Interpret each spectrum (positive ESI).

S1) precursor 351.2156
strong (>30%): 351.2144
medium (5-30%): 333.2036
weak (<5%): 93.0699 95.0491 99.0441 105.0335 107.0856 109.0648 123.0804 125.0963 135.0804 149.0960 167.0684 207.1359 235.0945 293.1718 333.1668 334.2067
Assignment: Tentative composition C18H32NaO5+. (p = 0.63). Eluted at 147 s.
Annotated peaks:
93.0699 C7H9+
95.0491 C6H7O+
99.0441 C5H7O2+
105.0335 C7H5O+
107.0856 C8H11+
109.0648 C7H9O+
135.0804 C9H11O+
149.0960 C10H13O+
167.0684 C7H12NaO3+
207.1359 C11H20NaO2+
235.0945 C11H16NaO4+
293.1718 C15H26NaO4+
333.2036 C18H30NaO4+
351.2144 C18H32NaO5+ (precursor)

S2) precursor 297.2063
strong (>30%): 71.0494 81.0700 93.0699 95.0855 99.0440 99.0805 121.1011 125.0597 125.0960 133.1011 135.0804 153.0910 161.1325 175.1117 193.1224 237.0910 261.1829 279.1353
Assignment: Tentative composition C17H29O4+. (p = 0.88). Eluted at 146 s.
Annotated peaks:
71.0494 C4H7O+
81.0700 C6H9+
93.0699 C7H9+
95.0855 C7H11+
99.0440 C5H7O2+
99.0805 C6H11O+
125.0597 C7H9O2+
133.1011 C10H13+
135.0804 C9H11O+
153.0910 C9H13O2+
161.1325 C12H17+
193.1224 C12H17O2+
Ranked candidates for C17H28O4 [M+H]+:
Albocycline K3, CC1=CC=CC(C)(O)CCC(=O)OC(C)C(C)CCC1O: 0.18
5,6-Dihydrocineromycin B, CC1=CCCC(C)C(C)OC(=O)C=CC(C)(O)CCC1O: 0.10
2,3-dihydrocineromycin B, CC1=CCCC(C)C(C)OC(=O)CCC(C)(O)C=CC1O: 0.08
something else: 0.64

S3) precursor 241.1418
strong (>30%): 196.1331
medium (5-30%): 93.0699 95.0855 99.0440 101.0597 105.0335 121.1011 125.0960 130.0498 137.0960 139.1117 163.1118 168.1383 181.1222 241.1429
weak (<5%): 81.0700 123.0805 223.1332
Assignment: Tentative composition C13H21O4+. Much of the strong signal is not assigned to this ion. Eluted at 148 s.

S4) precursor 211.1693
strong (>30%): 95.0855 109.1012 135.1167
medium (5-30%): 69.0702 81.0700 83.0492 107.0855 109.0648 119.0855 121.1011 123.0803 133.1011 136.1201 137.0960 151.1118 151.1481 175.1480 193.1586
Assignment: Ion C13H23O2+, likely [M+H]+ of C13H22O2; structure open. (p = 0.83). Eluted at 136 s.
Annotated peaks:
69.0702 C5H9+
81.0700 C6H9+
83.0492 C5H7O+
95.0855 C7H11+
107.0855 C8H11+
109.0648 C7H9O+
109.1012 C8H13+
133.1011 C10H13+
135.1167 C10H15+
137.0960 C9H13O+
151.1118 C10H15O+
151.1481 C11H19+
175.1480 C13H19+
193.1586 C13H21O+

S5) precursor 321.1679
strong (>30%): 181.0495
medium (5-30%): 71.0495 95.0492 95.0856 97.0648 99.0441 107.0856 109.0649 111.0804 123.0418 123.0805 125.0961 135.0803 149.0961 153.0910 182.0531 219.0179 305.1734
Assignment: Tentative composition C16H26NaO5+. This ion alone may not settle the call. (p = 0.80). Eluted at 142 s.
Annotated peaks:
71.0495 C4H7O+
95.0492 C6H7O+
95.0856 C7H11+
97.0648 C6H9O+
99.0441 C5H7O2+
107.0856 C8H11+
109.0649 C7H9O+
111.0804 C7H11O+
123.0418 C5H8NaO2+
135.0803 C9H11O+
149.0961 C10H13O+
153.0910 C9H13O2+
181.0495 C9H9O4+

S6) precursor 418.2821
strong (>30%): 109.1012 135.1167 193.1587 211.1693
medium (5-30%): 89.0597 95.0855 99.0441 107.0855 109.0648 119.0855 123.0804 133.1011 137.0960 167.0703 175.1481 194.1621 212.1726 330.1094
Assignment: Ion C21H40NO7+, likely [M+NH4]+ of C21H36O7; structure open. (p = 0.88). Eluted at 138 s.
Annotated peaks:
89.0597 C4H9O2+
95.0855 C7H11+
99.0441 C5H7O2+
107.0855 C8H11+
109.0648 C7H9O+
109.1012 C8H13+
119.0855 C9H11+
133.1011 C10H13+
135.1167 C10H15+
137.0960 C9H13O+
167.0703 C9H11O3+
175.1481 C13H19+
193.1587 C13H21O+
211.1693 C13H23O2+

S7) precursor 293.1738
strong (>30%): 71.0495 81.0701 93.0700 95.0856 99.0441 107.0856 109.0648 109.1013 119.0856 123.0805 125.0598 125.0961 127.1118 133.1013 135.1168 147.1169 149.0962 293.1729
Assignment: The ion is C17H25O4+. This scan alone may not settle the call. (p = 0.96). Eluted at 145 s.
Annotated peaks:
71.0495 C4H7O+
81.0701 C6H9+
93.0700 C7H9+
95.0856 C7H11+
99.0441 C5H7O2+
107.0856 C8H11+
109.0648 C7H9O+
109.1013 C8H13+
119.0856 C9H11+
125.0598 C7H9O2+
127.1118 C8H15O+
133.1013 C10H13+
135.1168 C10H15+
147.1169 C11H15+
149.0962 C10H13O+
293.1729 C17H25O4+ (precursor)

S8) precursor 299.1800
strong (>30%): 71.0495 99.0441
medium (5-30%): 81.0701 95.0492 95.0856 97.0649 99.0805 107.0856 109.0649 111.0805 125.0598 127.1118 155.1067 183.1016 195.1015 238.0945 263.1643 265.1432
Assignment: Low-mass fragments fit 107.0856 C8H11+, 95.0856 C7H11+, 81.0701 C6H9+. Eluted at 143 s.

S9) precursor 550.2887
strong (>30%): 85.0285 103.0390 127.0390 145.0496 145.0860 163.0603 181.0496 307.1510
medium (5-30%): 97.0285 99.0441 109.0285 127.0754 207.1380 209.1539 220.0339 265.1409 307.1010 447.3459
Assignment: Tentative composition C25H44NO12+. This scan alone may not settle the call. (p = 0.63). Eluted at 142 s.
Annotated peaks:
85.0285 C4H5O2+
97.0285 C5H5O2+
99.0441 C5H7O2+
103.0390 C4H7O3+
109.0285 C6H5O2+
127.0390 C6H7O3+
127.0754 C7H11O2+
145.0496 C6H9O4+
145.0860 C7H13O3+
163.0603 C6H11O5+
181.0496 C9H9O4+
207.1380 C13H19O2+
209.1539 C13H21O2+
307.1010 C12H19O9+

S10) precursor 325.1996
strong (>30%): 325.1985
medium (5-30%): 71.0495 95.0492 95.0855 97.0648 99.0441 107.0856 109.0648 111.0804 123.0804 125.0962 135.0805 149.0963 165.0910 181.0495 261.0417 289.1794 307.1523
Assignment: Tentative composition C18H29O5+. This scan alone may not settle the call. (p = 0.80). Eluted at 141 s.
Annotated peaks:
71.0495 C4H7O+
95.0492 C6H7O+
95.0855 C7H11+
97.0648 C6H9O+
99.0441 C5H7O2+
107.0856 C8H11+
109.0648 C7H9O+
111.0804 C7H11O+
135.0805 C9H11O+
149.0963 C10H13O+
165.0910 C10H13O2+
181.0495 C9H9O4+
289.1794 C18H25O3+
325.1985 C18H29O5+ (precursor)

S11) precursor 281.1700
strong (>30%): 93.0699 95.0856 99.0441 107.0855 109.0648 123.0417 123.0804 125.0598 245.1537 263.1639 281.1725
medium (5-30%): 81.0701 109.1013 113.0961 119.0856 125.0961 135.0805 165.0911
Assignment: Low-mass fragments fit 119.0856 C9H11+, 109.1013 C8H13+, 107.0855 C8H11+, 95.0856 C7H11+, 93.0699 C7H9+, 81.0701 C6H9+. Eluted at 146 s.

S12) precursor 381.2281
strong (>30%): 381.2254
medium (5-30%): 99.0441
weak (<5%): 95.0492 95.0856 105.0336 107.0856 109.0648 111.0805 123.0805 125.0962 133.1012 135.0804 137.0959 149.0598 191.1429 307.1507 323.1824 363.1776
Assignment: Tentative composition C21H33O6+. (p = 0.74). Eluted at 148 s.
Annotated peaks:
95.0492 C6H7O+
95.0856 C7H11+
99.0441 C5H7O2+
105.0336 C7H5O+
107.0856 C8H11+
109.0648 C7H9O+
111.0805 C7H11O+
133.1012 C10H13+
135.0804 C9H11O+
137.0959 C9H13O+
149.0598 C9H9O2+
191.1429 C13H19O+
381.2254 C21H33O6+ (precursor)

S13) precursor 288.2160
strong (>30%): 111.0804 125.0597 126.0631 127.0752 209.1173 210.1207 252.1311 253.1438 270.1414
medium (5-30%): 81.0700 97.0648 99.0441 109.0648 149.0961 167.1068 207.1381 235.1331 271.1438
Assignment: The ion is C15H30NO4+. This scan alone may not settle the call. (p = 0.95). Eluted at 139 s.
Annotated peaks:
81.0700 C6H9+
97.0648 C6H9O+
99.0441 C5H7O2+
109.0648 C7H9O+
111.0804 C7H11O+
125.0597 C7H9O2+
127.0752 C7H11O2+
149.0961 C10H13O+
207.1381 C13H19O2+

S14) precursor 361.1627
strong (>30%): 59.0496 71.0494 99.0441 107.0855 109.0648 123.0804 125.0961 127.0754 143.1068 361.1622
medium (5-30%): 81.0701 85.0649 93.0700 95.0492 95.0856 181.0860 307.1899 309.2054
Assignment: Ion C20H25O6+, likely [M+H]+ of C20H24O6; structure open. This scan alone may not settle the call. (p = 0.79). Eluted at 149 s.
Annotated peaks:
59.0496 C3H7O+
71.0494 C4H7O+
81.0701 C6H9+
85.0649 C5H9O+
93.0700 C7H9+
95.0492 C6H7O+
95.0856 C7H11+
99.0441 C5H7O2+
107.0855 C8H11+
109.0648 C7H9O+
127.0754 C7H11O2+
143.1068 C8H15O2+
181.0860 C10H13O3+
361.1622 C20H25O6+ (precursor)

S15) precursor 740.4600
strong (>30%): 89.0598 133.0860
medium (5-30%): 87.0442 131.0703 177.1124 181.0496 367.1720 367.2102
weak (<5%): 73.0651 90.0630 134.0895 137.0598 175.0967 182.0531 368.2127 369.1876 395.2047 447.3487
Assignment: Likely HO-PEG16-OH, OCCOCCOCCOCCOCCOCCOCCOCCOCCOCCOCCOCCOCCOCCOCCOCCO (C32H66O17, [M+NH4]+). (p = 0.82). Eluted at 136 s.
Annotated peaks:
87.0442 C4H7O2+
89.0598 C4H9O2+
131.0703 C6H11O3+
133.0860 C6H13O3+
177.1124 C8H17O4+
181.0496 C9H9O4+
367.2102 C20H31O6+
395.2047 C21H31O7+
Ranked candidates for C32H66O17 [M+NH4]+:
HO-PEG16-OH, OCCOCCOCCOCCOCCOCCOCCOCCOCCOCCOCCOCCOCCOCCOCCOCCO: 0.82
something else: 0.18

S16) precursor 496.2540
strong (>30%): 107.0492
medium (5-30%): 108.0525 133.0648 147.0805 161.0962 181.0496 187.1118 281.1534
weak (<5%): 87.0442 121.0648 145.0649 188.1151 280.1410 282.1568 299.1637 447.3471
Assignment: Tentatively OCC1OC(OC(CCc2ccc(O)cc2)CC(O)CCc2ccc(O)cc2)C(O)C(O)C1O or a related isomer (C25H34O9, [M+NH4]+). (p = 0.52). Eluted at 139 s.
Annotated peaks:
107.0492 C7H7O+
133.0648 C9H9O+
147.0805 C10H11O+
161.0962 C11H13O+
181.0496 C9H9O4+
187.1118 C13H15O+
Ranked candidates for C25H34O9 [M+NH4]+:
OCC1OC(OC(CCc2ccc(O)cc2)CC(O)CCc2ccc(O)cc2)C(O)C(O)C1O: 0.52
OCC1OC(OC(CCc2ccc(O)cc2)C(O)CCCc2ccc(O)cc2)C(O)C(O)C1O: 0.06
something else: 0.42

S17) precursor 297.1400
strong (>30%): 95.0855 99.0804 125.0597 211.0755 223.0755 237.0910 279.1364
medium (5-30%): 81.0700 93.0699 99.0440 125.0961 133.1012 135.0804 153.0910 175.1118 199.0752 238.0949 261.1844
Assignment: Low-mass fragments fit 133.1012 C10H13+, 95.0855 C7H11+, 93.0699 C7H9+, 81.0700 C6H9+. Eluted at 144 s.

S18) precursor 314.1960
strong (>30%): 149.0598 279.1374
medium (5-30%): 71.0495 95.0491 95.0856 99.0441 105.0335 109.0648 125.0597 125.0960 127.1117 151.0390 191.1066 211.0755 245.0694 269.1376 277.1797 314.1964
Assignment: Tentative composition C16H28NO5+. This scan alone may not settle the call. (p = 0.72). Eluted at 140 s.
Annotated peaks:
71.0495 C4H7O+
95.0491 C6H7O+
95.0856 C7H11+
99.0441 C5H7O2+
105.0335 C7H5O+
109.0648 C7H9O+
125.0597 C7H9O2+
127.1117 C8H15O+
149.0598 C9H9O2+
151.0390 C8H7O3+
269.1376 C14H21O5+
314.1964 C16H28NO5+ (precursor)

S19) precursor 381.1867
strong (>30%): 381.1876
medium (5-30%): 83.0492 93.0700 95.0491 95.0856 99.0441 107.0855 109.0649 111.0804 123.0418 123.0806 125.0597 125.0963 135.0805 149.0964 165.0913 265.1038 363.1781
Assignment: Ion C18H30NaO7+, likely [M+Na]+ of C18H30O7; structure open. This scan alone may not settle the call. (p = 0.76). Eluted at 142 s.
Annotated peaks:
83.0492 C5H7O+
93.0700 C7H9+
95.0491 C6H7O+
95.0856 C7H11+
99.0441 C5H7O2+
107.0855 C8H11+
109.0649 C7H9O+
111.0804 C7H11O+
123.0418 C5H8NaO2+
125.0597 C7H9O2+
135.0805 C9H11O+
149.0964 C10H13O+
165.0913 C10H13O2+
265.1038 C12H18NaO5+
363.1781 C18H28NaO6+
381.1876 C18H30NaO7+ (precursor)

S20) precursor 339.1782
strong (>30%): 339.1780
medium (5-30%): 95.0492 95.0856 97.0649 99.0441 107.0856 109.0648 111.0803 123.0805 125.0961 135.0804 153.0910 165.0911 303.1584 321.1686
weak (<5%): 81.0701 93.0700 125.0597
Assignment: Tentative composition C18H27O6+. This scan alone may not settle the call. (p = 0.87). Eluted at 141 s.
Annotated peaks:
81.0701 C6H9+
93.0700 C7H9+
95.0492 C6H7O+
95.0856 C7H11+
97.0649 C6H9O+
99.0441 C5H7O2+
107.0856 C8H11+
109.0648 C7H9O+
111.0803 C7H11O+
125.0597 C7H9O2+
135.0804 C9H11O+
153.0910 C9H13O2+
165.0911 C10H13O2+
303.1584 C18H23O4+
321.1686 C18H25O5+
339.1780 C18H27O6+ (precursor)

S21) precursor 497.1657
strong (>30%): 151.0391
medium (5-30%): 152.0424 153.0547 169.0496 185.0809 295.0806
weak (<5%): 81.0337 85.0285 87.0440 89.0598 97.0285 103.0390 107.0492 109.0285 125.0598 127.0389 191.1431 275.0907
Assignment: Tentatively COc1cc(C(=O)OCC2OC(Oc3cc(OC)c(OC)c(OC)c3)C(O)C(O)C2O)ccc1O or a related isomer (C23H28O12, [M+H]+). (p = 0.52). Eluted at 146 s.
Annotated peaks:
125.0598 C7H9O2+
151.0391 C8H7O3+
153.0547 C8H9O3+
169.0496 C8H9O4+
185.0809 C9H13O4+
191.1431 C13H19O+
295.0806 C14H15O7+
Ranked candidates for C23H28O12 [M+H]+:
COc1cc(C(=O)OCC2OC(Oc3cc(OC)c(OC)c(OC)c3)C(O)C(O)C2O)ccc1O: 0.52
something else: 0.48

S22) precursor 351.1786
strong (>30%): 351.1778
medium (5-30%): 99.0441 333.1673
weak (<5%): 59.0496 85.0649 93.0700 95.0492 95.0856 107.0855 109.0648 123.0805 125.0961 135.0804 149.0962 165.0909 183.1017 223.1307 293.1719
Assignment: Ion C17H28NaO6+, likely [M+Na]+ of C17H28O6; structure open. This scan alone may not settle the call. (p = 0.83). Eluted at 144 s.
Annotated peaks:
59.0496 C3H7O+
85.0649 C5H9O+
93.0700 C7H9+
95.0492 C6H7O+
95.0856 C7H11+
99.0441 C5H7O2+
107.0855 C8H11+
109.0648 C7H9O+
135.0804 C9H11O+
149.0962 C10H13O+
165.0909 C10H13O2+
183.1017 C10H15O3+
223.1307 C11H20NaO3+
293.1719 C15H26NaO4+
333.1673 C17H26NaO5+
351.1778 C17H28NaO6+ (precursor)

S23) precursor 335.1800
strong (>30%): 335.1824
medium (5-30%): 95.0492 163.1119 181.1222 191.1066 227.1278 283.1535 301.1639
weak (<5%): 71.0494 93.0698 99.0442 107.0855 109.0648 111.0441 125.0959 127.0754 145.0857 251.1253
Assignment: Tentative composition C17H28NaO5+. This scan alone may not settle the call. (p = 0.64). Eluted at 142 s.
Annotated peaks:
71.0494 C4H7O+
93.0698 C7H9+
95.0492 C6H7O+
99.0442 C5H7O2+
107.0855 C8H11+
109.0648 C7H9O+
111.0441 C6H7O2+
127.0754 C7H11O2+
145.0857 C7H13O3+
163.1119 C11H15O+
181.1222 C11H17O2+
191.1066 C12H15O2+
227.1278 C12H19O4+
251.1253 C12H20NaO4+
335.1824 C17H28NaO5+ (precursor)

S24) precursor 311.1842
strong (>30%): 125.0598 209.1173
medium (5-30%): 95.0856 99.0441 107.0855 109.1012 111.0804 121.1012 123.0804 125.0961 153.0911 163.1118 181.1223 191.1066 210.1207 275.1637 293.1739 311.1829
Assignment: Ion C17H27O5+, likely [M+H]+ of C17H26O5; structure open. This scan alone may not settle the call. (p = 0.76). Eluted at 145 s.
Annotated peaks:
95.0856 C7H11+
99.0441 C5H7O2+
107.0855 C8H11+
109.1012 C8H13+
111.0804 C7H11O+
125.0598 C7H9O2+
153.0911 C9H13O2+
163.1118 C11H15O+
181.1223 C11H17O2+
191.1066 C12H15O2+
209.1173 C12H17O3+
275.1637 C17H23O3+
293.1739 C17H25O4+
311.1829 C17H27O5+ (precursor)

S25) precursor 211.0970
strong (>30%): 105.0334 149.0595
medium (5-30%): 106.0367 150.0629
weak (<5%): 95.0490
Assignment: Tentatively 2-(2-Hydroxyethoxy)ethyl benzoate, O=C(OCCOCCO)c1ccccc1 or a related isomer (C11H14O4, [M+H]+). (p = 0.52). Eluted at 146 s.
Annotated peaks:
105.0334 C7H5O+
149.0595 C9H9O2+
Ranked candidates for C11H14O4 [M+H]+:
2-(2-Hydroxyethoxy)ethyl benzoate, O=C(OCCOCCO)c1ccccc1: 0.44
something else: 0.56

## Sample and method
Organism: Homo sapiens
Mass spectrometer: Q Exactive
Material: arm skin swab
Time: day 0
Extract: ethanol-water (9:1)
Method: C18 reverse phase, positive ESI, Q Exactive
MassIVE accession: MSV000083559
